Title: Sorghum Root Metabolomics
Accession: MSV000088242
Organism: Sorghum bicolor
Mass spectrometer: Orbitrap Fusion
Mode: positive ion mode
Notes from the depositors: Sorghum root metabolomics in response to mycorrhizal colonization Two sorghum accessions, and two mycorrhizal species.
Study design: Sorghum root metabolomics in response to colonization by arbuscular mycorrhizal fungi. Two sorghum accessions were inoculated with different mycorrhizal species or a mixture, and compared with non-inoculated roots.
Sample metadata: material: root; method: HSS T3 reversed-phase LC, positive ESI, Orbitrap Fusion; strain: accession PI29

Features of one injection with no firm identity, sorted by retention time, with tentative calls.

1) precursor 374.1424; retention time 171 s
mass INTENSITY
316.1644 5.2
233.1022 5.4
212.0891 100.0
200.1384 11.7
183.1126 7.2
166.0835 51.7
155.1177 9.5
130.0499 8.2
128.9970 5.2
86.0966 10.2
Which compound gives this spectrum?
Best ion formula, uncertain: C14H25NNaO9+. A better scan would help confirm this. (p = 0.82).
Assigned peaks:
86.0966 = C5H12N+
130.0499 = C5H8NO3+
166.0835 = C7H13NNaO2+
212.0891 = C8H15NNaO4+

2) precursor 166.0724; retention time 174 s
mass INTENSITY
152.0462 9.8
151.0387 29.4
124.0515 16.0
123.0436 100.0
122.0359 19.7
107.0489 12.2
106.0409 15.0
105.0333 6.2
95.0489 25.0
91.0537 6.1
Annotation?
Small ions: 123.0436 C7H7O2+, 107.0489 C7H7O+, 95.0489 C6H7O+, 91.0537 C7H7+. Formula: undetermined. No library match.

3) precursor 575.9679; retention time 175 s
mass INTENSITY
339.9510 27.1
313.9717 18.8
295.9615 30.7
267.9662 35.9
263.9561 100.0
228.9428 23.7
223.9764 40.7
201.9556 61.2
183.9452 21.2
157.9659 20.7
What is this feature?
Reads as inorganic or metal-containing ion. (p = 0.80)

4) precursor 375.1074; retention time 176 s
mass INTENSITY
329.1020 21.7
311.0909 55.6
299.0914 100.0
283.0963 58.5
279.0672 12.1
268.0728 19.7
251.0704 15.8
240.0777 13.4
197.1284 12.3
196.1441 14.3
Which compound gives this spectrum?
Ion C19H19O8+, likely [M+H]+ of C19H18O8; structure open. (p = 0.83).
Assigned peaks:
240.0777 = C15H12O3+•
251.0704 = C16H11O3+
268.0728 = C16H12O4+•
283.0963 = C17H15O4+ (C2H4O4 lost)
299.0914 = C17H15O5+ (C2H4O3 lost)
311.0909 = C18H15O5+ (CH2O2 + H2O lost)
Candidates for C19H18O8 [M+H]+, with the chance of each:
COc1cc(C2Oc3c(OC)cc(C(=O)C(=O)O)cc3C2CO)ccc1O (in silico): 16%
other: 84%

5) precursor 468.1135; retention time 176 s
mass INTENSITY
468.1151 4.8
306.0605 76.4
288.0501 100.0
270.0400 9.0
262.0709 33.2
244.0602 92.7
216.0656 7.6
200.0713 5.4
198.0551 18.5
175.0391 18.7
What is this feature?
Best ion formula, uncertain: C20H22NO12+. (p = 0.60).
Assigned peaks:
175.0391 = C10H7O3+
198.0551 = C12H8NO2+
216.0656 = C12H10NO3+
244.0602 = C13H10NO4+
262.0709 = C13H12NO5+
288.0501 = C14H10NO6+
306.0605 = C14H12NO7+
468.1151 = C20H22NO12+ (precursor)

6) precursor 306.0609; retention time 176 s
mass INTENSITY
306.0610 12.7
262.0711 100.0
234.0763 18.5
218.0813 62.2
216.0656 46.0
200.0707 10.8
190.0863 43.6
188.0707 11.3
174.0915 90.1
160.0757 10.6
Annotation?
Losses from the precursor: CO2 to 262.0711. Formula: undetermined. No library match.

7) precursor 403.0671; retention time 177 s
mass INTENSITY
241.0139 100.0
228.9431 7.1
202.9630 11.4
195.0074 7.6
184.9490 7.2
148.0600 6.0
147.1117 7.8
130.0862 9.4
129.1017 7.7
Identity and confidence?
Losses from the precursor: C6H10O5 to 241.0139. Small ions: 148.0600 C5H10NO4+, 130.0862 C6H12NO2+, 129.1017 C6H13N2O+. Formula: undetermined. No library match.

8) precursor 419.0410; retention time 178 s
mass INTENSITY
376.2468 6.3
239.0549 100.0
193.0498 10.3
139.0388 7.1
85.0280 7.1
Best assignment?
Small ions: 139.0388 C7H7O3+, 85.0280 C4H5O2+. Ranked ion formulas (unconfirmed): C16H17Cl2N2O7+, score 0.09. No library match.

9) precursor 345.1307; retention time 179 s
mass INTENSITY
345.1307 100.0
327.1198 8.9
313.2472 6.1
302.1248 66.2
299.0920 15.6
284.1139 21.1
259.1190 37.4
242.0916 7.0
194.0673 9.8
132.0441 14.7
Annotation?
Reads as calcium adduct ion (CaC11H26N2O6Na+). (p = 0.56)

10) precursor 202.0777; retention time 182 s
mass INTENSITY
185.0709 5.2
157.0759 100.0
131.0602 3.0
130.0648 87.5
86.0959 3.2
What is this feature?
Formula: undetermined. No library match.

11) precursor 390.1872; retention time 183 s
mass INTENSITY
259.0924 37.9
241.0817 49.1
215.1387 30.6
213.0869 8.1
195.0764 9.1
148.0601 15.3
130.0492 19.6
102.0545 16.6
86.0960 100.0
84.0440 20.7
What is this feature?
Tentatively Leu-Glu-Glu, CC(C)CC(N)C(=O)NC(CCC(=O)O)C(=O)NC(CCC(=O)O)C(=O)O or a related isomer (C16H27N3O8, [M+H]+). Class: Polypeptides. (p = 0.52).
Assigned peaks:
84.0440 = C4H6NO+
86.0960 = C5H12N+
102.0545 = C4H8NO2+
130.0492 = C5H8NO3+
148.0601 = C5H10NO4+
195.0764 = C9H11N2O3+
213.0869 = C9H13N2O4+
215.1387 = C10H19N2O3+
241.0817 = C10H13N2O5+
259.0924 = C10H15N2O6+
Candidates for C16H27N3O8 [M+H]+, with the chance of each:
Leu-Glu-Glu, CC(C)CC(N)C(=O)NC(CCC(=O)O)C(=O)NC(CCC(=O)O)C(=O)O: 40%
Ile-Glu-Glu, CCC(C)C(N)C(=O)NC(CCC(=O)O)C(=O)NC(CCC(=O)O)C(=O)O: 6%
other: 54%

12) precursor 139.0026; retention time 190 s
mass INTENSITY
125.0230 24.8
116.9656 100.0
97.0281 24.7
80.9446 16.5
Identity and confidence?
Reads as inorganic or metal-containing ion. (p = 0.80)

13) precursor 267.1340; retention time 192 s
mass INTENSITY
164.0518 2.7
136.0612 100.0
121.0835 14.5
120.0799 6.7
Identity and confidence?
Best ion formula, uncertain: C13H19N2O4+. A better scan would help confirm this.

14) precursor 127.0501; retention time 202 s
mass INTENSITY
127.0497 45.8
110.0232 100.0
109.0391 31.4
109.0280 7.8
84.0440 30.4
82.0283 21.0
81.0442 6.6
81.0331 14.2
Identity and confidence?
[M+H]+ of C5H6N2O2, probably Thymine, Cc1cnc(O)nc1O. (p = 0.88).
Assigned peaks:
81.0442 = C4H5N2+ (CH2O2 lost)
82.0283 = C4H4NO+ (CH3NO lost)
84.0440 = C4H6NO+ (HNCO lost)
109.0391 = C5H5N2O+ (H2O lost)
110.0232 = C5H4NO2+ (NH3 lost)
127.0497 = C5H7N2O2+ (precursor)
Candidates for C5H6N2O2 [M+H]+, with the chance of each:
Thymine, Cc1cnc(O)nc1O: 88%
other: 12%

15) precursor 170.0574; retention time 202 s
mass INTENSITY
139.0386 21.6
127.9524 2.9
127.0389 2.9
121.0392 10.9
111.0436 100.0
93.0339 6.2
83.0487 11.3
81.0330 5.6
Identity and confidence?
Small ions: 139.0386 C7H7O3+, 111.0436 C6H7O2+, 81.0330 C5H5O+. Ranked ion formulas (unconfirmed): C4H13NO4P+, score 0.21. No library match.

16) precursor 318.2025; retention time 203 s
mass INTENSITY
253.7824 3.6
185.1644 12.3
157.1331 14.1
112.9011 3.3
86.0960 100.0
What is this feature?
Best ion formula, uncertain: C14H28N3O5+. (p = 0.75).
Assigned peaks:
86.0960 = C5H12N+
157.1331 = C8H17N2O+
185.1644 = C10H21N2O+
Candidates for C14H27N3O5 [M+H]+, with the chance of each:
Leu-Val-Ser, CC(C)CC(N)C(=O)NC(C(=O)NC(CO)C(=O)O)C(C)C: 24%
other: 76%

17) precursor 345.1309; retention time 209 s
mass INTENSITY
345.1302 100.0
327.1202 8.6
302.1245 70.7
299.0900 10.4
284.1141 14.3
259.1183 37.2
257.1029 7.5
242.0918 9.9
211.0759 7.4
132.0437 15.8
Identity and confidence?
Reads as calcium adduct ion (CaC11H26N2O6Na+). (p = 0.56)

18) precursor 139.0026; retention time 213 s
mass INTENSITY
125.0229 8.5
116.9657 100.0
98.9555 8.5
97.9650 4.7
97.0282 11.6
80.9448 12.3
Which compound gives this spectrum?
Reads as inorganic or metal-containing ion. (p = 0.80)

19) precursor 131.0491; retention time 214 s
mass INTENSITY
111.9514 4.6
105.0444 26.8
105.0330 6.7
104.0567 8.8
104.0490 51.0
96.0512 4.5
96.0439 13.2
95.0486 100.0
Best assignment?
Ion formula C9H7O+; adduct and structure open. A better scan would help confirm this.

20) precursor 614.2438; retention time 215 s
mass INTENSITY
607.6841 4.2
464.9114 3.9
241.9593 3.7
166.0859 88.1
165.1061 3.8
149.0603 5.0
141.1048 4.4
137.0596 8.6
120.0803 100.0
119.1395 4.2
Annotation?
Small ions: 166.0859 C9H12NO2+, 137.0596 C8H9O2+, 120.0803 C8H10N+. Formula: undetermined. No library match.

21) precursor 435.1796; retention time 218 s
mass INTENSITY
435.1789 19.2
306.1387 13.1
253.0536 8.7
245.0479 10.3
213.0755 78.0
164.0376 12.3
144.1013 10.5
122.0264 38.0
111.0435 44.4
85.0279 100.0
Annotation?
Small ions: 144.1013 C7H14NO2+, 111.0435 C6H7O2+, 85.0279 C4H5O2+. Ranked ion formulas (unconfirmed): C18H31N2O8S+, score 0.22. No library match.

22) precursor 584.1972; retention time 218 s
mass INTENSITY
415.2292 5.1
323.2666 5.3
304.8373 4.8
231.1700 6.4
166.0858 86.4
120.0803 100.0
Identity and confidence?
Small ions: 166.0858 C9H12NO2+, 120.0803 C8H10N+. Formula: undetermined. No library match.

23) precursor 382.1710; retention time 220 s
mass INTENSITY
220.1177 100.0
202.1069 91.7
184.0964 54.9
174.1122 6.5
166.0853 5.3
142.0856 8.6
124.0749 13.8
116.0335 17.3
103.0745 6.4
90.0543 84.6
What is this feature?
Tentatively CC(C)(COC1OC(CO)C(O)C(O)C1O)C(O)C(=O)NCCC(=O)O or a related isomer (C15H27NO10, [M+H]+). Class: Fatty Acyls. (p = 0.68).
Assigned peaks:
90.0543 = C3H8NO2+
103.0745 = C5H11O2+
116.0335 = C4H6NO3+
124.0749 = C7H10NO+
142.0856 = C7H12NO2+
166.0853 = C9H12NO2+
174.1122 = C8H16NO3+
184.0964 = C9H14NO3+
202.1069 = C9H16NO4+
220.1177 = C9H18NO5+
Candidates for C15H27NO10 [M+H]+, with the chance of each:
CC(C)(COC1OC(CO)C(O)C(O)C1O)C(O)C(=O)NCCC(=O)O: 20%
other: 80%

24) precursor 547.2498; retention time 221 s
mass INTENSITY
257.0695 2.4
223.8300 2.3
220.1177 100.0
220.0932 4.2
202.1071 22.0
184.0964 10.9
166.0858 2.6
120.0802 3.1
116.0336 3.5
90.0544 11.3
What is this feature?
Ranked ion formulas (unconfirmed): C24H39N2O12+, score 0.69. Assuming C24H39N2O12+: peaks explained: 220.1177 C9H18NO5+, 202.1071 C9H16NO4+, 184.0964 C9H14NO3+, 90.0544 C3H8NO2+. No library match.

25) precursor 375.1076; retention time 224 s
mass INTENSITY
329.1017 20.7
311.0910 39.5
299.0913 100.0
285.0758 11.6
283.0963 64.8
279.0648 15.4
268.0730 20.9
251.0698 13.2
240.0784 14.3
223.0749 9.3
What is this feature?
Ion C19H19O8+, likely [M+H]+ of C19H18O8; structure open. (p = 0.86).
Assigned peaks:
223.0749 = C15H11O2+
251.0698 = C16H11O3+
268.0730 = C16H12O4+•
279.0648 = C17H11O4+ (C2H8O4 lost)
283.0963 = C17H15O4+ (C2H4O4 lost)
299.0913 = C17H15O5+ (C2H4O3 lost)
311.0910 = C18H15O5+ (CH2O2 + H2O lost)
329.1017 = C18H17O6+ (CH2O2 lost)
Candidates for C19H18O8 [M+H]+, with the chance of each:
COc1cc(C2Oc3c(OC)cc(C(=O)C(=O)O)cc3C2CO)ccc1O (in silico): 16%
other: 84%

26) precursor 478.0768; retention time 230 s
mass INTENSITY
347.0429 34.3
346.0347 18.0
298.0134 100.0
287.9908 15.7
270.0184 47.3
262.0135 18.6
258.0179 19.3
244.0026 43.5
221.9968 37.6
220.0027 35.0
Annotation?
Reads as iron adduct ion (FeC17H26O12+). (p = 0.84)

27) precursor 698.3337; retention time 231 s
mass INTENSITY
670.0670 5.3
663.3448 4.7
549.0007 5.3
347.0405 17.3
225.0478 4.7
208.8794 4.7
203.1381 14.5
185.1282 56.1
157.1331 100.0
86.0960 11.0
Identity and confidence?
Small ions: 157.1331 C8H17N2O+, 86.0960 C5H12N+. Formula: undetermined. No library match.

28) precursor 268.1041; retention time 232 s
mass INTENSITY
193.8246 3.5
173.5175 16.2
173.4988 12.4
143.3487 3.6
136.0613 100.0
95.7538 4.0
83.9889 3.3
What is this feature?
Ion formula C10H14N5O4+; adduct and structure open. (p = 0.99).
Assigned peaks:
136.0613 = C5H6N5+
Candidates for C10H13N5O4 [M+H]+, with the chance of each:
2-(hydroxymethyl)-5-(2-imino-1H-purin-9-yl)oxolane-3,4-diol, N=c1nc2c(c[nH]1)ncn2C1OC(CO)C(O)C1O: 12%
Adenosine, Nc1ncnc2c1ncn2C1OC(CO)C(O)C1O: 7%
2-(6-aminopurin-9-yl)oxane-3,4,5-triol, Nc1ncnc2c1ncn2C1OCC(O)C(O)C1O: 4%
other: 77%

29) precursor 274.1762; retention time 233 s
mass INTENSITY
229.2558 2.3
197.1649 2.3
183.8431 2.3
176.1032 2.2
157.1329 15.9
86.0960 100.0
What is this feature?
Ion C12H24N3O4+, likely [M+H]+ of C12H23N3O4; structure open. (p = 0.71).
Assigned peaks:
86.0960 = C5H12N+
157.1329 = C8H17N2O+
Candidates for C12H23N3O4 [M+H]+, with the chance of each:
Leu-Ala-Ala, CC(C)CC(N)C(=O)NC(C)C(=O)NC(C)C(=O)O: 22%
Ala-Leu-Ala, CC(C)CC(NC(=O)C(C)N)C(=O)NC(C)C(=O)O: 15%
Ala-Ile-Ala, CCC(C)C(NC(=O)C(C)N)C(=O)NC(C)C(=O)O: 8%
Ile-Ala-Ala, CCC(C)C(N)C(=O)NC(C)C(=O)NC(C)C(=O)O: 5%
other: 50%

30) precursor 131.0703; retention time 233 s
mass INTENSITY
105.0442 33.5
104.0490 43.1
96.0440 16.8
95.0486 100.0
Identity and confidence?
Ion C6H11O3+, likely [M+H]+ of C6H10O3; structure open. (p = 0.86).
Assigned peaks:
95.0486 = C6H7O+ (2 H2O lost)
